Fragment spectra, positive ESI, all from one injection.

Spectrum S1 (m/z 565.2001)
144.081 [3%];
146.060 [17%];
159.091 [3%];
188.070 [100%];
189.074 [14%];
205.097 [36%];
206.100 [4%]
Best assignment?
Candidate ion formulas, none certain: C30H33N2O7S+ (score 0.26, explains 96%). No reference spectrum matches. Retention time: 1.1 min.

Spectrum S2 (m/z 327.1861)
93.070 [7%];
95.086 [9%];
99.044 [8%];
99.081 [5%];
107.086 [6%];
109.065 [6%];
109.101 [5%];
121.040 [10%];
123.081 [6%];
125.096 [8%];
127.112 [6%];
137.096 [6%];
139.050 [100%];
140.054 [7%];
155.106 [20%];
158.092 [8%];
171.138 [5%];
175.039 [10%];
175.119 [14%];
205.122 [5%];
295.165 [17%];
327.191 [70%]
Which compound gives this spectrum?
Small ions: 158.092 C6H12N3O2+, 139.050 C6H7N2O2+, 127.112 C8H15O+, 109.101 C8H13+, 109.065 C7H9O+, 107.086 C8H11+, 99.044 C5H7O2+, 95.086 C7H11+, 93.070 C7H9+. No formula scored well. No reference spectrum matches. Retention time: 2.5 min.

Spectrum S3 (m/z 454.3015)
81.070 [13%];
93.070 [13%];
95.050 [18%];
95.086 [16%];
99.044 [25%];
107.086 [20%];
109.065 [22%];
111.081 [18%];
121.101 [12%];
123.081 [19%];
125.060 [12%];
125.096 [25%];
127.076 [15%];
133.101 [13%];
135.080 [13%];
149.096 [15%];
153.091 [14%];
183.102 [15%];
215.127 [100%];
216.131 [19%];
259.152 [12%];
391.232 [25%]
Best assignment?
Candidate ion formulas, none certain: C21H44NO9+ (score 0.77, explains 91%). The first would be C21H40O9 as [M+NH4]+. Under C21H44NO9+: assigned ions: 391.232 C19H35O8+, 215.127 C11H19O4+, 183.102 C10H15O3+, 153.091 C9H13O2+, 149.096 C10H13O+, 135.080 C9H11O+, 133.101 C10H13+, 127.076 C7H11O2+, 125.060 C7H9O2+, 121.101 C9H13+, 111.081 C7H11O+, 109.065 C7H9O+, 107.086 C8H11+, 99.044 C5H7O2+, 95.086 C7H11+, 95.050 C6H7O+, 93.070 C7H9+, 81.070 C6H9+. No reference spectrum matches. Retention time: 3.3 min.

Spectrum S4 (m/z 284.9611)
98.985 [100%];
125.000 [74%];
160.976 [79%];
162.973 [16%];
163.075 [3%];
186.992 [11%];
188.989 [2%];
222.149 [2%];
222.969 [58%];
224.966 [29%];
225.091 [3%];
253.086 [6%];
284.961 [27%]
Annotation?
Best structure, with high confidence: Tris(2-chloroethyl) phosphate, O=P(OCCCl)(OCCCl)OCCCl (C6H12Cl3O4P, [M+H]+). Likely class: Organic phosphoric acids and derivatives. Confidence 0.98. Retention time: 3.8 min.
Structure candidates for C6H12Cl3O4P [M+H]+, most likely first: 0.98 Tris(2-chloroethyl) phosphate, O=P(OCCCl)(OCCCl)OCCCl | 0.02 none of these

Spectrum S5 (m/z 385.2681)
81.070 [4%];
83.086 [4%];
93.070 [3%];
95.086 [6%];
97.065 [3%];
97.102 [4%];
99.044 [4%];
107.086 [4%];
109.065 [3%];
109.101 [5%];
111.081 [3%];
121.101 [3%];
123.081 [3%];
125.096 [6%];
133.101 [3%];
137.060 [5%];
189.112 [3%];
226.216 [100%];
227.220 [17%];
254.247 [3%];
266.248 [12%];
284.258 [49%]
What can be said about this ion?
Small ions: 109.101 C8H13+, 95.086 C7H11+. Candidate ion formulas, none certain: C20H37N2O5+ (score 0.13, explains 93%). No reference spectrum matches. Retention time: 4.4 min.

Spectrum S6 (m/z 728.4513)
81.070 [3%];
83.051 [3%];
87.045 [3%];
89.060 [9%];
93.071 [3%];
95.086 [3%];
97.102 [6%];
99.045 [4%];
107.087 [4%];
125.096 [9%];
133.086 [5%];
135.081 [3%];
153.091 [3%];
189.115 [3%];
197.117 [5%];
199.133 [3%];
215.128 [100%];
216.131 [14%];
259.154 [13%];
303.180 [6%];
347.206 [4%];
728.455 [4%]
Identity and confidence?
Small ions: 133.086 C6H13O3+, 97.102 C7H13+, 89.060 C4H9O2+. No formula scored well. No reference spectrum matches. Retention time: 4.5 min.

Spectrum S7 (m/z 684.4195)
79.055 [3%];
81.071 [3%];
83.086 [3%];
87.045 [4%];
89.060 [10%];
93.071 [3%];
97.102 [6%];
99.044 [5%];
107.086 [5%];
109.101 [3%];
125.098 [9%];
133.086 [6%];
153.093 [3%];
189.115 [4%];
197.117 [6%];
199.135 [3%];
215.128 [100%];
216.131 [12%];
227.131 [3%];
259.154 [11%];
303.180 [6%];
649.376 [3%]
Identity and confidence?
Small ions: 133.086 C6H13O3+, 99.044 C5H7O2+, 97.102 C7H13+, 89.060 C4H9O2+. No formula scored well. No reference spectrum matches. Retention time: 4.5 min.

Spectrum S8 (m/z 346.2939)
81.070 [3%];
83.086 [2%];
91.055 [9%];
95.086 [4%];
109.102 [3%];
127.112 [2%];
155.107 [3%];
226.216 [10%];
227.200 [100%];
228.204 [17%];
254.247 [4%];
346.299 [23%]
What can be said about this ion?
Small ions: 91.055 C7H7+. Candidate ion formulas, none certain: C19H40NO4+ (score 0.37, explains 85%). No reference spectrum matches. Retention time: 4.8 min.

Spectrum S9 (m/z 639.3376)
81.070 [15%] (C6H9+);
87.045 [17%] (C4H7O2+);
89.060 [53%] (C4H9O2+);
93.070 [14%] (C7H9+);
95.086 [18%] (C7H11+);
97.102 [15%] (C7H13+);
102.068 [13%];
107.086 [20%] (C8H11+);
109.103 [17%];
121.101 [12%] (C9H13+);
123.081 [13%];
125.096 [27%];
133.086 [35%] (C6H13O3+);
133.103 [11%];
149.096 [11%] (C10H13O+);
153.091 [11%] (C9H13O2+);
177.114 [12%];
189.115 [15%];
211.094 [15%] (C9H16NaO4+);
227.127 [30%] (C12H19O4+);
451.230 [19%] (C22H36NaO8+);
639.333 [100%] (C31H52NaO12+ (precursor))
Annotation?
Best ion formula, uncertain: C31H52NaO12+. Confidence 0.62. Retention time: 5.0 min.

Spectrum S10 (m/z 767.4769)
79.055 [3%] (C6H7+);
81.070 [5%] (C6H9+);
83.086 [4%] (C6H11+);
87.045 [8%] (C4H7O2+);
89.060 [19%] (C4H9O2+);
93.070 [5%] (C7H9+);
95.050 [3%] (C6H7O+);
95.086 [5%] (C7H11+);
97.102 [6%] (C7H13+);
107.086 [6%] (C8H11+);
109.102 [4%] (C8H13+);
123.080 [4%];
125.096 [10%];
133.086 [10%] (C6H13O3+);
135.081 [3%] (C9H11O+);
153.091 [3%] (C9H13O2+);
177.113 [4%];
184.074 [3%] (C9H12O4+•);
189.112 [6%] (C9H17O4+);
227.127 [10%] (C12H19O4+);
227.200 [4%] (C14H27O2+);
767.477 [100%] (C36H72NaO15+ (precursor))
What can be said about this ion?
Tentatively CCCCCCCCCC(=O)OCCOCCOCCOCCOCCOCCOCCOCCOCCOCCOCCOCCOCCO (C36H72O15, [M+Na]+). Another ion of the same compound would help confirm this. Confidence 0.52. Retention time: 5.1 min.

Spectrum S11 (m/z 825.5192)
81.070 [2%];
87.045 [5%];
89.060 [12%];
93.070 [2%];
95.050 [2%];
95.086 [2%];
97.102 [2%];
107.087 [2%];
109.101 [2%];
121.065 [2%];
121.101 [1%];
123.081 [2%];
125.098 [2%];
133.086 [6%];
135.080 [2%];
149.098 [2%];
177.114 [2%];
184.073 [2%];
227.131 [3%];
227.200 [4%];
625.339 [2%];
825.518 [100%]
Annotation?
Small ions: 135.080 C9H11O+, 133.086 C6H13O3+, 121.101 C9H13+, 121.065 C8H9O+, 109.101 C8H13+, 97.102 C7H13+, 95.086 C7H11+, 95.050 C6H7O+, 93.070 C7H9+, 89.060 C4H9O2+, 87.045 C4H7O2+, 81.070 C6H9+. Possible markers: 133.086 (polyethylene glycol unit), 89.060 (polyethylene glycol unit). No formula scored well. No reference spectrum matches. Retention time: 5.2 min.

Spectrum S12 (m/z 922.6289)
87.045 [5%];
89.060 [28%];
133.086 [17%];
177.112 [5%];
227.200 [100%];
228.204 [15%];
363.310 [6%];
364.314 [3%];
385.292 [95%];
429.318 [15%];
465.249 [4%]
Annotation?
Small ions: 133.086 C6H13O3+, 89.060 C4H9O2+, 87.045 C4H7O2+. Possible markers: 133.086 (polyethylene glycol unit), 89.060 (polyethylene glycol unit). No formula scored well. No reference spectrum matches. Retention time: 5.3 min.

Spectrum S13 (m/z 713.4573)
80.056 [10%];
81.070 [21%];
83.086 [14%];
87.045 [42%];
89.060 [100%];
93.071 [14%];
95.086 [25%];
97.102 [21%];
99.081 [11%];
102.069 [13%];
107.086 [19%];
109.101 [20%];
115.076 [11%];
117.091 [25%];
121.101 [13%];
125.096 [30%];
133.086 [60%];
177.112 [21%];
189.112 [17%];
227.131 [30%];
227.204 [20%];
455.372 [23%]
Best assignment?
Small ions: 133.086 C6H13O3+, 121.101 C9H13+, 117.091 C6H13O2+, 115.076 C6H11O2+, 109.101 C8H13+, 107.086 C8H11+, 99.081 C6H11O+, 97.102 C7H13+, 95.086 C7H11+, 89.060 C4H9O2+, 87.045 C4H7O2+, 83.086 C6H11+, 81.070 C6H9+. Possible markers: 133.086 (polyethylene glycol unit), 89.060 (polyethylene glycol unit). Candidate ion formulas, none certain: C37H65N2O11+ (score 0.19, explains 88%). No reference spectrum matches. Retention time: 5.4 min.

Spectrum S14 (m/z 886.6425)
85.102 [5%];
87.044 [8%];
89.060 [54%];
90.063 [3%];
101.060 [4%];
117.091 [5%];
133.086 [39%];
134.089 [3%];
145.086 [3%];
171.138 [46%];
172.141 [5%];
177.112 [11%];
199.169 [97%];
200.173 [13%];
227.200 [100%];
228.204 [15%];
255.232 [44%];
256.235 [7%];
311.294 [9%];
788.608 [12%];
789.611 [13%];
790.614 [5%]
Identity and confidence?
Small ions: 133.086 C6H13O3+, 89.060 C4H9O2+, 87.044 C4H7O2+. Possible markers: 133.086 (polyethylene glycol unit), 89.060 (polyethylene glycol unit). No formula scored well. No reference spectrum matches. Retention time: 6.0 min.

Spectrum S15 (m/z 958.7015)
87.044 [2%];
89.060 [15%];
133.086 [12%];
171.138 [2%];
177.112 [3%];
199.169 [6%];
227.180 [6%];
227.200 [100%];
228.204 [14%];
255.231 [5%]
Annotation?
Small ions: 133.086 C6H13O3+, 89.060 C4H9O2+. No formula scored well. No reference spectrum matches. Retention time: 6.3 min.

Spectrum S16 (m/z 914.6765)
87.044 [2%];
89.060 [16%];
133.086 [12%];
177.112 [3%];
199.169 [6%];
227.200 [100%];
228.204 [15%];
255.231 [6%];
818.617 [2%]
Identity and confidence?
Small ions: 133.086 C6H13O3+, 89.060 C4H9O2+. Possible markers: 89.060 (polyethylene glycol unit). No formula scored well. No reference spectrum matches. Retention time: 6.3 min.

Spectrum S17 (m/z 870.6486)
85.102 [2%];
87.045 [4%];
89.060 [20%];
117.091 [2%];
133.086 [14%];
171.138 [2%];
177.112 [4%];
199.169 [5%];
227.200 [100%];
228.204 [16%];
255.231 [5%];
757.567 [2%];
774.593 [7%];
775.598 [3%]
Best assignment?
Small ions: 133.086 C6H13O3+, 89.060 C4H9O2+. Possible markers: 89.060 (polyethylene glycol unit). No formula scored well. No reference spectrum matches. Retention time: 6.3 min.

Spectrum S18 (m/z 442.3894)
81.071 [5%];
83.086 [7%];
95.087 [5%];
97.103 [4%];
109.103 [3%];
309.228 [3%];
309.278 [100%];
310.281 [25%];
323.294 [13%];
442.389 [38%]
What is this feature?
Candidate ion formulas, none certain: C26H52NO4+ (score 0.75, explains 42%). The first would be C26H51NO4 as [M+H]+. Under C26H52NO4+: peaks explained: 323.294 C21H39O2+, 309.278 C20H37O2+, 83.086 C6H11+. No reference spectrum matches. Retention time: 7.4 min.

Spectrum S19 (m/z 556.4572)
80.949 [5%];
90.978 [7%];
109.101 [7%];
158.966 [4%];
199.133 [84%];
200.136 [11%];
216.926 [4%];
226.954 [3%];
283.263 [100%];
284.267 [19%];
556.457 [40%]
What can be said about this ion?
Candidate ion formulas, none certain: C32H62NO6+ (score 0.86, explains 43%). Under C32H62NO6+: fragments: 283.263 C18H35O2+, 199.133 C11H19O3+, 109.101 C8H13+. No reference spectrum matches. Retention time: 7.7 min.

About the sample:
Listed for the study as a whole: Homo sapiens, environmental samples
Mass spectrometer: Orbitrap (Q-Exactive)
Preparation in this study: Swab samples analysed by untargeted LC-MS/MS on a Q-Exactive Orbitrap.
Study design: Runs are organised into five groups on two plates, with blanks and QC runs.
Sample metadata: material: swab
